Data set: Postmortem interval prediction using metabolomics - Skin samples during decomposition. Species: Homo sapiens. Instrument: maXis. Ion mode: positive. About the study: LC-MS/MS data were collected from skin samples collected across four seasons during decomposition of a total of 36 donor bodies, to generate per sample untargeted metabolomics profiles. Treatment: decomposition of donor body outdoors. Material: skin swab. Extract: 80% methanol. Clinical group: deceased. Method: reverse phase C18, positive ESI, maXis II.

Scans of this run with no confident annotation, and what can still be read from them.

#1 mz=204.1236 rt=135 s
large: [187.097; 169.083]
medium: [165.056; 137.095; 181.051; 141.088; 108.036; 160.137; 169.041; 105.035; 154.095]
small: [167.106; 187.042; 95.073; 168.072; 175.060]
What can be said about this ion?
The ion is C9H18NO4+. A better scan would help confirm this.

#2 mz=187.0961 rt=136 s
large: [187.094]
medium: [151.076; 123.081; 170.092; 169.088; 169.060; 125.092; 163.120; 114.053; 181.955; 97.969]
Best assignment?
Ion formula probably C9H15O4+. A better scan would help confirm this.

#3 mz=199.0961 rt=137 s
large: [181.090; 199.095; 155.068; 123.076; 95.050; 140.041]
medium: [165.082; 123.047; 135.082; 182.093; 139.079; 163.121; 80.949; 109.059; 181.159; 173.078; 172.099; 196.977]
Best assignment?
The ion is C10H15O4+. A better scan would help confirm this. Some main peaks are unassigned, so the spectrum may be mixed.

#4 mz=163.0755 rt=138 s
large: [163.076 [C10H11O2+ precursor]; 105.035 [C7H5O+ (loss of C3H6O)]]
medium: [95.081]
What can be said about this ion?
The ion is C10H11O2+. A better scan would help confirm this. Confidence 0.95.
Possible structures (probability): 0.30 Allyl benzoate, C=CCOC(=O)c1ccccc1 as [M+H]+; 0.09 Benzoylacetone, CC(=O)CC(=O)c1ccccc1 as [M+H]+; 0.05 3-hydroxypropyl benzoate, O=C(OCCCO)c1ccccc1 as [M+H-H2O]+; 0.56 not listed

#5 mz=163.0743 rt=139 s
large: [163.076 [C10H11O2+ precursor]]
medium: [105.032 [C7H5O+ (loss of C3H6O)]; 127.072]
Which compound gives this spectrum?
The ion is C10H11O2+. A better scan would help confirm this. Confidence 0.98.
Possible structures (probability): 0.35 Benzoylacetone, CC(=O)CC(=O)c1ccccc1 as [M+H]+; 0.18 Allyl benzoate, C=CCOC(=O)c1ccccc1 as [M+H]+; 0.05 3-hydroxypropyl benzoate, O=C(OCCCO)c1ccccc1 as [M+H-H2O]+; 0.42 not listed

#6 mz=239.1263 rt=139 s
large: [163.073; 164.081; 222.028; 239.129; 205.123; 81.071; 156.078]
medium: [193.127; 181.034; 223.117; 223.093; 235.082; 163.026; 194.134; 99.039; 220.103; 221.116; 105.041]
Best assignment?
The ion is C13H19O4+. A better scan would help confirm this.

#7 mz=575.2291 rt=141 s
large: [337.105; 365.137; 261.110]
medium: [366.151; 338.104; 366.130; 337.039; 365.179; 262.120; 233.077 [C11H14NaO4+]; 339.056; 269.097; 364.249; 234.076; 327.113; 554.158; 307.111]
small: [111.044 [C6H7O2+]]
Which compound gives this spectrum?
Ion formula probably C31H36NaO9+. A better scan would help confirm this. Confidence 0.65.

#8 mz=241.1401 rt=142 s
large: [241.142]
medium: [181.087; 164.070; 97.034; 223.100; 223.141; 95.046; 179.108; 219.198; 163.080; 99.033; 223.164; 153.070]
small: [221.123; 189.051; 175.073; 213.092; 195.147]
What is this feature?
Ion formula probably C13H21O4+. This spectrum alone may not be enough to confirm it.

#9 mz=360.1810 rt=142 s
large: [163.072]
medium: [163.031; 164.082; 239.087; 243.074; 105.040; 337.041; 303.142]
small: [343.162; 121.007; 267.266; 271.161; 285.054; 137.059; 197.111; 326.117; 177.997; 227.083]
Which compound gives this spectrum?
Ion formula probably C20H26NO5+. Some main peaks are unassigned, so the spectrum may be mixed.

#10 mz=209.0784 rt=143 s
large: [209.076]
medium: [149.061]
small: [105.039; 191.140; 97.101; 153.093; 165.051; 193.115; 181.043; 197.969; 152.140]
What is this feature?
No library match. Candidate ion formulas, none certain: C11H13O4+ (30% of fragment height). Small ions: 97.101 C7H13+.

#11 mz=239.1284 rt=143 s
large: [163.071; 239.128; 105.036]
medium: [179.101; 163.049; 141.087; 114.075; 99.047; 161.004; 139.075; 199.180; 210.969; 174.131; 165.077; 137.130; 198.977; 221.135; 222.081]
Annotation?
The ion is C13H19O4+. A better scan would help confirm this. Some main peaks are unassigned, so the spectrum may be mixed.

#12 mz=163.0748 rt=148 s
large: [163.074 [C10H11O2+ precursor]]
medium: [105.035 [C7H5O+ (loss of C3H6O)]; 108.081; 145.101]
small: [103.055 [C8H7+ (loss of C2H4O2)]]
Best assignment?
C10H11O2+; most likely C10H10O2 as [M+H]+. No structure assigned. Confidence 0.85.
Possible structures for C10H10O2 [M+H]+ (probability): 0.30 Benzoylacetone, CC(=O)CC(=O)c1ccccc1; 0.11 Allyl benzoate, C=CCOC(=O)c1ccccc1; 0.06 [6-(2-methoxyethenyl)cyclohexa-2,4-dien-1-ylidene]methanone, COC=CC1C=CC=CC1=C=O; 0.53 not listed

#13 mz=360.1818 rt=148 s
large: [163.075 [C10H11O2+ (loss of C10H15NO3)]]
medium: [343.165; 105.032]
small: [207.046; 343.126; 314.119; 310.165 [C16H24NO5+ (loss of C4H2)]; 257.142; 291.077; 207.065 [C11H11O4+ (loss of C9H15NO)]; 231.120 [C11H19O5+ (loss of C9H7N)]; 197.117 [C11H17O3+ (loss of C9H9NO2)]; 243.069; 257.052; 265.047; 95.072; 122.103; 343.193]
Annotation?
The ion is C20H26NO5+. A better scan would help confirm this. Confidence 0.92.

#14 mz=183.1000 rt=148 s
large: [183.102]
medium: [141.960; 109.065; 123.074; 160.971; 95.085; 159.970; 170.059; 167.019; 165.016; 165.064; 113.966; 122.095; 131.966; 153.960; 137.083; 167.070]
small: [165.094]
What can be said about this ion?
Ion formula probably C10H15O3+. A better scan would help confirm this.

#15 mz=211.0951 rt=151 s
large: [149.058 [C9H9O2+ from *CCOC(=O)c1ccccc1]; 105.035 [C7H5O+ benzoyl]]
medium: [125.096 [C8H13O+ (loss of C3H2O3)]; 97.062; 85.104; 149.089; 106.036; 129.048; 84.052; 123.010]
small: [207.047; 197.006; 193.075; 151.190; 182.085; 107.085 [C8H11+ (loss of C3H4O4)]; 150.138; 150.051]
What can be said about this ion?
Likely 2-(2-Hydroxyethoxy)ethyl benzoate, O=C(OCCOCCO)c1ccccc1 (C11H14O4, [M+H]+). Likely class: Benzene and substituted derivatives. A better scan would help confirm this. Confidence 0.71.
Possible structures for C11H14O4 [M+H]+ (probability): 0.71 2-(2-Hydroxyethoxy)ethyl benzoate, O=C(OCCOCCO)c1ccccc1; 0.29 not listed
